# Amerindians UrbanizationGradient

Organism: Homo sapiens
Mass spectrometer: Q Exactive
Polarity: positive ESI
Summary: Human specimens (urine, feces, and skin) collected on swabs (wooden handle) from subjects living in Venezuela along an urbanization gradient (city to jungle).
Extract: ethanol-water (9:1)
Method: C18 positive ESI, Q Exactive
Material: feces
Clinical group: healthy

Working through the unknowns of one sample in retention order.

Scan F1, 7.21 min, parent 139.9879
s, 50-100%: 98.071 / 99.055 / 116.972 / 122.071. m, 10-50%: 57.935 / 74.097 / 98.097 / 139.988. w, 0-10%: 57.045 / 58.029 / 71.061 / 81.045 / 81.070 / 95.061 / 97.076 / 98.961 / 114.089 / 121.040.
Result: Likely inorganic or metal-containing ion. A better scan would help confirm this. Estimated probability 0.78.

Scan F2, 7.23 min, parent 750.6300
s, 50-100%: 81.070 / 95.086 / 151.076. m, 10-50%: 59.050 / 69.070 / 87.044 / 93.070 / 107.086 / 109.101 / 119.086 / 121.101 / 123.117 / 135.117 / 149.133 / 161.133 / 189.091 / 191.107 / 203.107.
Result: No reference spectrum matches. Tentative formulas, best first: C49H85NO2P+, score 0.13. Low-mass fragments fit 161.133 C12H17+, 149.133 C11H17+, 123.117 C9H15+, 119.086 C9H11+, 109.101 C8H13+, 107.086 C8H11+, 95.086 C7H11+, 93.070 C7H9+, 87.044 C4H7O2+, 81.070 C6H9+, 69.070 C5H9+, 59.050 C3H7O+.

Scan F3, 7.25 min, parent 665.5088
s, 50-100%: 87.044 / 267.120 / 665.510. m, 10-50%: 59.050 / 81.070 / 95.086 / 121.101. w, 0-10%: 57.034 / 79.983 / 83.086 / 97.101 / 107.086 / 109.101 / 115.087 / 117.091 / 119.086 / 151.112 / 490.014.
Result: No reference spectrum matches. Tentative formulas, best first: C38H69N2O7+, score 0.23. Low-mass fragments fit 119.086 C9H11+, 109.101 C8H13+, 107.086 C8H11+, 95.086 C7H11+, 87.044 C4H7O2+, 81.070 C6H9+, 59.050 C3H7O+.

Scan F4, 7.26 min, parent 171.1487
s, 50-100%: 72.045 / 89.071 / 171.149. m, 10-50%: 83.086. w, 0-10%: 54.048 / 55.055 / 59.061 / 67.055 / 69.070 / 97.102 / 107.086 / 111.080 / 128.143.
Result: Likely formula C9H18N2O ([M+H]+, ion C9H19N2O+). Estimated probability 0.89.
Peak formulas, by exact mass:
- 55.055: C4H7+
- 69.070: C5H9+
- 72.045: C3H6NO+
- 83.086: C6H11+
- 89.071: C3H9N2O+
- 171.149: C9H19N2O+ precursor
Possible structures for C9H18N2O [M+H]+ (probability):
- 3-Cyclohexyl-1,1-dimethylurea, CN(C)C(=O)NC1CCCCC1, p=28%
- none of these, p=72%

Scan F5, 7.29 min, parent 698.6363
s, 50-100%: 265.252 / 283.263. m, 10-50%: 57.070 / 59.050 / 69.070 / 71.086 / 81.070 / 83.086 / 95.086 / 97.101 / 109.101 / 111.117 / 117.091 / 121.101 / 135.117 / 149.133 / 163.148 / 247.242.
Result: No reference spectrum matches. Tentative formulas, best first: C41H84N3O5+, score 0.13. Low-mass fragments fit 163.148 C12H19+, 149.133 C11H17+, 111.117 C8H15+, 109.101 C8H13+, 97.101 C7H13+, 95.086 C7H11+, 83.086 C6H11+, 81.070 C6H9+, 71.086 C5H11+, 69.070 C5H9+, 59.050 C3H7O+, 57.070 C4H9+.

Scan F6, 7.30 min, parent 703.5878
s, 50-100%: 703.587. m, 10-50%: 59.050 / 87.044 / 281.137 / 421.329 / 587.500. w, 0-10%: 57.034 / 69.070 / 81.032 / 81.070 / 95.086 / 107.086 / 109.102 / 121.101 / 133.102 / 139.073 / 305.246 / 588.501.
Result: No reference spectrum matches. No formula scored well. Low-mass fragments fit 109.102 C8H13+, 107.086 C8H11+, 95.086 C7H11+, 87.044 C4H7O2+, 81.070 C6H9+, 69.070 C5H9+, 59.050 C3H7O+, 57.034 C3H5O+.

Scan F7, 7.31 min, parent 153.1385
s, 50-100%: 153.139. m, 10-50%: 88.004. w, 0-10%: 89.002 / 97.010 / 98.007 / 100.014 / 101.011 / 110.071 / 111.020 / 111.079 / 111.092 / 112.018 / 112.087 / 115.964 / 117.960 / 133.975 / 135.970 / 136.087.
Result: The ion is C9H17N2+. This ion alone may not settle the call.

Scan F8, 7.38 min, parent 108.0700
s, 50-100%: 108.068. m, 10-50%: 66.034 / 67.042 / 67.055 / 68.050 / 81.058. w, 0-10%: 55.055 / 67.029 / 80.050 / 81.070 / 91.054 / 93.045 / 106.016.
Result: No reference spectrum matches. No formula scored well. Low-mass fragments fit 80.050 C5H6N+, 68.050 C4H6N+, 67.055 C5H7+, 67.029 C3H3N2+, 66.034 C4H4N+.

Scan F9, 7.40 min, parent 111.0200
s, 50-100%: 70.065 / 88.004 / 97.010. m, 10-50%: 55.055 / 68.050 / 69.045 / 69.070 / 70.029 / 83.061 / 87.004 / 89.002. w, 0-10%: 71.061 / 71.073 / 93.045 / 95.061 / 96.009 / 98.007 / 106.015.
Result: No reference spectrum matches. No formula scored well.

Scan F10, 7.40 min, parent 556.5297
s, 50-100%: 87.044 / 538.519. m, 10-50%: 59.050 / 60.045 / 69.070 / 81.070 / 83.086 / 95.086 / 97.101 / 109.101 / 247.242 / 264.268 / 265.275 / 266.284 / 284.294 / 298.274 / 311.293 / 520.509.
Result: Likely formula C34H69NO4 ([M+H]+, ion C34H70NO4+). Estimated probability 0.97.
Peak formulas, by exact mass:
- 59.050: C3H7O+
- 60.045: C2H6NO+
- 69.070: C5H9+
- 81.070: C6H9+
- 83.086: C6H11+
- 87.044: C4H7O2+
- 95.086: C7H11+
- 97.101: C7H13+
- 109.101: C8H13+
- 247.242: C18H31+
- 264.268: C18H34N+
- 266.284: C18H36N+
- 284.294: C18H38NO+
- 298.274: C18H36NO2+
- 311.293: C20H39O2+
- 520.509: C34H66NO2+
- 538.519: C34H68NO3+

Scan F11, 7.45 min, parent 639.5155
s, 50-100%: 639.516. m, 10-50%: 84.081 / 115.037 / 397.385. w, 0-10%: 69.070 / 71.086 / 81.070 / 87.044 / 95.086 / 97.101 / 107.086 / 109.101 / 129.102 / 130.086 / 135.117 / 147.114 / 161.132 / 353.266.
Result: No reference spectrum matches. No formula scored well. Low-mass fragments fit 109.101 C8H13+, 107.086 C8H11+, 97.101 C7H13+, 95.086 C7H11+, 87.044 C4H7O2+, 84.081 C5H10N+, 81.070 C6H9+, 71.086 C5H11+, 69.070 C5H9+. Often a marker: 84.081 (lysine or pipecolate immonium); isomers are possible.

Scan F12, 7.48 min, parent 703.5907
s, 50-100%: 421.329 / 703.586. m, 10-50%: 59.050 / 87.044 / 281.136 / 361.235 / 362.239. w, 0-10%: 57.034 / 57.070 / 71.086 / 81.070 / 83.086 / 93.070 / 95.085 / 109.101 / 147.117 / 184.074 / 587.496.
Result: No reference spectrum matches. No formula scored well. Low-mass fragments fit 147.117 C11H15+, 109.101 C8H13+, 95.085 C7H11+, 93.070 C7H9+, 87.044 C4H7O2+, 83.086 C6H11+, 81.070 C6H9+, 71.086 C5H11+, 59.050 C3H7O+, 57.070 C4H9+, 57.034 C3H5O+.

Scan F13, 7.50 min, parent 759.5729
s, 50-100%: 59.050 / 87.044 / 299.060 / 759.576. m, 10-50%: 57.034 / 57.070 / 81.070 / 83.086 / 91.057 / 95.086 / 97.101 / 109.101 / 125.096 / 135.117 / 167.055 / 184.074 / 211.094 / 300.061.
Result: Tentatively the lipid PC 34:2 (C42H80NO8P, [M+H]+). The selected precursor is its M+1 isotope peak. Estimated probability 0.52.

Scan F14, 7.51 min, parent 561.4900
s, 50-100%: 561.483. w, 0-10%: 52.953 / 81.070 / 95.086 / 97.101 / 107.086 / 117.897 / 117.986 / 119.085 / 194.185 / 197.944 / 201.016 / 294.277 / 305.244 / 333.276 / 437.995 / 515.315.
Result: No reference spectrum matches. No formula scored well. Low-mass fragments fit 119.085 C9H11+, 107.086 C8H11+, 97.101 C7H13+, 95.086 C7H11+, 81.070 C6H9+.

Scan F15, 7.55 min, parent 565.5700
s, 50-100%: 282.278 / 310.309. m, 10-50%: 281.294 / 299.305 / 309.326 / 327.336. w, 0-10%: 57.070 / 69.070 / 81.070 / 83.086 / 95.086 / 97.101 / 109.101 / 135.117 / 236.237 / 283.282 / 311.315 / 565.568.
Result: Likely N-[2-(hexadecanoylamino)ethyl]octadecanamide, CCCCCCCCCCCCCCCCCC(=O)NCCNC(=O)CCCCCCCCCCCCCCC or a close isomer (C36H72N2O2, [M+H]+). Likely class: Fatty Acyls. Estimated probability 0.73.
Peak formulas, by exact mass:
- 81.070: C6H9+
- 95.086: C7H11+
- 97.101: C7H13+
- 281.294: C18H37N2+
- 282.278: C18H36NO+
- 299.305: C18H39N2O+
- 309.326: C20H41N2+
- 310.309: C20H40NO+
- 327.336: C20H43N2O+
- 565.568: C36H73N2O2+ precursor
Possible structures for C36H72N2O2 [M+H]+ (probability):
- N-[2-(hexadecanoylamino)ethyl]octadecanamide, CCCCCCCCCCCCCCCCCC(=O)NCCNC(=O)CCCCCCCCCCCCCCC, p=73%
- none of these, p=27%

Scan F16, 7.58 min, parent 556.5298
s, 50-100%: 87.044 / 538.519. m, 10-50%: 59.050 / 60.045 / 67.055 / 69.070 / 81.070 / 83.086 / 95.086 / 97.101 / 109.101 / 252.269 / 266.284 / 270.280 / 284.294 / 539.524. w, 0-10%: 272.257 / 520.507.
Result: Likely formula C34H69NO4 ([M+H]+, ion C34H70NO4+). Estimated probability 0.99.
Peak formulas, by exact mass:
- 59.050: C3H7O+
- 60.045: C2H6NO+
- 67.055: C5H7+
- 69.070: C5H9+
- 81.070: C6H9+
- 83.086: C6H11+
- 87.044: C4H7O2+
- 95.086: C7H11+
- 97.101: C7H13+
- 109.101: C8H13+
- 252.269: C17H34N+
- 266.284: C18H36N+
- 270.280: C17H36NO+
- 272.257: C16H34NO2+
- 284.294: C18H38NO+
- 520.507: C34H66NO2+
- 538.519: C34H68NO3+

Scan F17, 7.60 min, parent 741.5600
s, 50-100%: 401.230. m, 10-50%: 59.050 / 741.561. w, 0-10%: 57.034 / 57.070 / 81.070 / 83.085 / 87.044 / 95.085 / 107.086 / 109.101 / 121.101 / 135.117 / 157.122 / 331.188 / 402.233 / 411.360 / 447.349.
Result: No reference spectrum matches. Tentative formulas, best first: C41H77N2O9+, score 0.09. Low-mass fragments fit 95.085 C7H11+, 81.070 C6H9+, 59.050 C3H7O+.

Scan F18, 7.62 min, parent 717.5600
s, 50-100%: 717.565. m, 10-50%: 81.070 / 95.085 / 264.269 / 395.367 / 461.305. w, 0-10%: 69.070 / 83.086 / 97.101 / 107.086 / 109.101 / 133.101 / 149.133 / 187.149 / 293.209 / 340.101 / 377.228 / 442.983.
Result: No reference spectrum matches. No formula scored well. Low-mass fragments fit 149.133 C11H17+, 109.101 C8H13+, 107.086 C8H11+, 97.101 C7H13+, 95.085 C7H11+, 83.086 C6H11+, 81.070 C6H9+, 69.070 C5H9+.

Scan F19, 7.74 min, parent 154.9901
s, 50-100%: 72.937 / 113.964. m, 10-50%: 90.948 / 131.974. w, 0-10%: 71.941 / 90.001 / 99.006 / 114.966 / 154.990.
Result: Likely inorganic or metal-containing ion. Estimated probability 0.80.

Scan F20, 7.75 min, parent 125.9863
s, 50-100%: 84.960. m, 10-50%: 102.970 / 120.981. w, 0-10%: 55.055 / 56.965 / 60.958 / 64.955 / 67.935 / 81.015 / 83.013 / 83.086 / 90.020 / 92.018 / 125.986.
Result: Probably not a sample metabolite as such: calcium adduct ion, CaC3H4NO2+. Estimated probability 0.65.

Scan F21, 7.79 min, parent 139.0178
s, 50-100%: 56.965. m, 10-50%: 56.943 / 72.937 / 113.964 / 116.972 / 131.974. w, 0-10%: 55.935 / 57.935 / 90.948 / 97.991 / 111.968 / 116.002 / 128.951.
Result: Likely inorganic or metal-containing ion. Estimated probability 0.80.

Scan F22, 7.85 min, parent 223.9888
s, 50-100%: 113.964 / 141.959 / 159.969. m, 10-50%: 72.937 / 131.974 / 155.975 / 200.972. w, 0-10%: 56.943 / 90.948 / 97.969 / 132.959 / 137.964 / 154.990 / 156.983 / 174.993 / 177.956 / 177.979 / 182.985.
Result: Likely inorganic or metal-containing ion. Estimated probability 0.80.

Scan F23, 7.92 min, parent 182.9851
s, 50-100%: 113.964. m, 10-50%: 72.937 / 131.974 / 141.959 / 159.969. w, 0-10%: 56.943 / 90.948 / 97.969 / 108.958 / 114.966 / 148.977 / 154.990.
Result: Likely inorganic or metal-containing ion. Estimated probability 0.80.

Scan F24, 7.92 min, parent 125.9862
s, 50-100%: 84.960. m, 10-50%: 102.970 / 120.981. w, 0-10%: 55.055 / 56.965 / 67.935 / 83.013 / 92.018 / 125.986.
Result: Probably not a sample metabolite as such: calcium adduct ion, CaC3H4NO2+. Estimated probability 0.65.

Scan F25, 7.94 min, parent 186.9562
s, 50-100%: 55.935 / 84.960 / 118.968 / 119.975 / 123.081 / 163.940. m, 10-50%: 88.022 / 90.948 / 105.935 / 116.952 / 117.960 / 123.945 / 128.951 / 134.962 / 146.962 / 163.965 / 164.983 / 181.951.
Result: Likely inorganic or metal-containing ion. Estimated probability 0.80.
